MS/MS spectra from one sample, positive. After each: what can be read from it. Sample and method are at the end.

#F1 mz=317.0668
	105.033 [370] [C7H5O+]
	149.059 [999] [C9H9O2+ loss of C7H4O5]
	150.065 [50]
	274.047 [66]
	302.042 [209] [C15H10O7+•]
	303.044 [57]
	317.064 [222] [C16H13O7+ precursor]
Assignment: Best ion formula, uncertain: C16H13O7+. Estimated probability 0.76. tR 3.1 min.

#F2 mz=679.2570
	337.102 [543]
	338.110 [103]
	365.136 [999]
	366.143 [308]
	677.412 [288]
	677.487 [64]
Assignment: Formula candidates: C31H44NaO15+ (score 0.21, explains 77%). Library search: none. tR 12.9 min.

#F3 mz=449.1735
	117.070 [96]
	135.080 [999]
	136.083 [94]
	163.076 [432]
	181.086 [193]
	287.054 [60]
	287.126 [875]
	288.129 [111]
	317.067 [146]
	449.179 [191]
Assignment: By mass alone: 135.080 C9H11O+, 117.070 C9H9+. Formula: undetermined. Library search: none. tR 3.9 min.

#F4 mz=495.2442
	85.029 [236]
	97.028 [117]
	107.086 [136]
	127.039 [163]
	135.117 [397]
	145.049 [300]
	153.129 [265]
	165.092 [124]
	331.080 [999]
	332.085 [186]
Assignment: Best ion formula, uncertain: C22H39O12+. tR 3.8 min.

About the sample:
Source given for the study: food metagenome
Mass spectrometer: maXis
Material: Blueberries_raw
Extract: ethanol-water (19:1)
Method: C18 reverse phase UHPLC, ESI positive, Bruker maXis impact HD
Setting: solid material, frozen
Food category: food_source_plant
Project: GFOP - Food - Beverage - Data set 1
Tags: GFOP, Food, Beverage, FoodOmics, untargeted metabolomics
